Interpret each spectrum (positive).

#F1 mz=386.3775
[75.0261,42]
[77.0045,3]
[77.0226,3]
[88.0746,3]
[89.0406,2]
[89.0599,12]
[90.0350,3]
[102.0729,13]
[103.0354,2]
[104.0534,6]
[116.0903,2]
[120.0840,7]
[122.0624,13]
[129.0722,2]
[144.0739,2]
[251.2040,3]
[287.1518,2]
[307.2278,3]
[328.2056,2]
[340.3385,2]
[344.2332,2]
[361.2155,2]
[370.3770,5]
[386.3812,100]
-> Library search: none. No formula scored well. By mass alone: 89.0599 C4H9O2+, 77.0226 C2H5O3+. tR 1263 s.

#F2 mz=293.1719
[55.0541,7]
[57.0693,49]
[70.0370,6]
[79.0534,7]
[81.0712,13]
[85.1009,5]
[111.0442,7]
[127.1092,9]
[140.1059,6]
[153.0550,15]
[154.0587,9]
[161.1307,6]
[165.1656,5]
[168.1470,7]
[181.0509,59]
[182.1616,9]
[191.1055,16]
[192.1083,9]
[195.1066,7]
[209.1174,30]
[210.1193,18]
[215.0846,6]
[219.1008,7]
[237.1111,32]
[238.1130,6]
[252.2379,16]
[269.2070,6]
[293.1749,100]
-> Tentative composition C17H25O4+. tR 1258 s.

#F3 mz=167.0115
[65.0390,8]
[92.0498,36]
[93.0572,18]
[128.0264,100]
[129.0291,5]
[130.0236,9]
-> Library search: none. No formula scored well. By mass alone: 92.0498 C6H6N+. tR 1263 s.

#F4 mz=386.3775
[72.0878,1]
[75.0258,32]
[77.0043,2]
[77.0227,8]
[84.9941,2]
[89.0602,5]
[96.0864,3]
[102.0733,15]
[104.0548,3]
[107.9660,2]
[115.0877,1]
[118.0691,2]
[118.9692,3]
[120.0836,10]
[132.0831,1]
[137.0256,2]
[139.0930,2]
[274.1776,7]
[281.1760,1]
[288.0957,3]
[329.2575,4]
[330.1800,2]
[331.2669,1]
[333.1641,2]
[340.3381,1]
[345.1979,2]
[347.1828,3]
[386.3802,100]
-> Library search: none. No formula scored well. By mass alone: 89.0602 C4H9O2+, 77.0227 C2H5O3+. tR 1266 s.

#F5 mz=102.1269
[51.0217,10]
[58.0646,100] = C3H8N+ loss of C3H8
[60.0805,17] = C3H10N+ loss of C3H6
[61.0392,10]
[62.9296,8]
[63.0244,13]
[72.0812,21] = C4H10N+ loss of C2H6
[74.0963,35] = C4H12N+ loss of C2H4
[77.0352,8]
[102.1276,61] = precursor
-> Tentatively Triethylamine, CCN(CC)CC (C6H15N, [M+H]+). tR 1266 s.
Chance of each structure for C6H15N [M+H]+: Triethylamine, CCN(CC)CC (0.62); not listed (0.38)

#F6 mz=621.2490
[65.0392,3] = C5H5+
[120.0424,3]
[137.0218,4]
[141.1019,4] = C7H13N2O+
[146.1660,5] = C7H20N3+
[163.0760,3] = C10H11O2+
[169.0985,4]
[172.1467,3]
[176.0713,7] = C10H10NO2+ (piece *C1N=C(c2ccccc2O)OC1C)
[194.0825,10]
[195.0818,3]
[265.1560,4] = C14H21N2O3+
[278.1526,4]
[306.2036,3]
[349.2227,10]
[416.2319,4] = C26H30N3O2+
[418.1908,3]
[429.1891,4]
[437.2183,3]
[441.2132,10]
[468.2150,5]
[469.2172,3]
[485.2407,58] = C25H33N4O6+ loss of C7H4O3
[486.2399,21] = C29H32N3O4+ loss of C3H5NO5
[487.2452,4]
[511.2170,3] = C26H31N4O7+ loss of C6H6O2
[577.2303,5] = C30H33N4O8+ loss of C2H4O
[621.2562,100] = precursor
-> Likely Parabactin, CC1OC(c2ccccc2O)=NC1C(=O)N(CCCCNC(=O)c1cccc(O)c1O)CCCNC(=O)c1cccc(O)c1O (C32H36N4O9, [M+H]+). tR 1260 s.
Chance of each structure for C32H36N4O9 [M+H]+: Parabactin, CC1OC(c2ccccc2O)=NC1C(=O)N(CCCCNC(=O)c1cccc(O)c1O)CCCNC(=O)c1cccc(O)c1O (0.71); not listed (0.29)

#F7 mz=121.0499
[55.0541,3]
[56.9638,6]
[58.9606,2]
[66.0467,2]
[67.0293,8] = C3H3N2+ loss of C2H2N2
[79.0532,2]
[80.0490,2]
[85.0295,1]
[91.0533,2]
[94.0403,22] = C4H4N3+ loss of HCN
[94.0643,3]
[95.0423,3]
[104.0272,2]
[105.0451,2]
[107.0743,4]
[121.0511,100] = precursor
-> Likely Purine, c1ncc2nc[nH]c2n1 (C5H4N4, [M+H]+). A better scan would help confirm this. tR 1258 s.
Chance of each structure for C5H4N4 [M+H]+: Purine, c1ncc2nc[nH]c2n1 (0.80); not listed (0.20)

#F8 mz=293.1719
[55.0538,5] = C4H7+
[57.0697,30] = C4H9+
[67.0534,5] = C5H7+
[69.0697,9] = C5H9+
[85.1025,8]
[91.0552,6] = C7H7+
[111.0445,22] = C6H7O2+ loss of C11H18O2
[113.0973,6]
[125.0613,11]
[135.0461,5]
[137.0234,12] = C7H5O3+ loss of C10H20O
[139.1129,7]
[153.0551,25] = C8H9O3+ loss of C9H16O
[155.1436,6] = C10H19O+ loss of C7H6O3
[163.0406,6]
[181.0494,42] = C9H9O4+ loss of C8H16
[181.1224,5] = C11H17O2+ loss of C6H8O2
[191.1069,15] = C12H15O2+ loss of C5H10O2
[201.0900,6]
[209.1178,49] = C12H17O3+ loss of C5H8O
[210.1207,7]
[219.0996,10]
[225.1101,10]
[235.1353,5]
[237.1122,60] = C13H17O4+ loss of C4H8
[251.1285,11] = C14H19O4+ loss of C3H6
[251.2357,6]
[293.1746,100] = precursor
-> C17H25O4+; most likely C17H24O4 as [M+H]+. No structure assigned. A better scan would help confirm this. tR 1260 s.

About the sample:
Source: Streptomyces sp.
Study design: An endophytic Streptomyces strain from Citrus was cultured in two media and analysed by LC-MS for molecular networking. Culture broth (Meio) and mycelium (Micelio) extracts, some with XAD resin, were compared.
Strain: CBMAI 2043
Extract: XAD resin adsorption
Material: culture broth
Study: Endophytic Streptomyces sp. CBMAI 2043
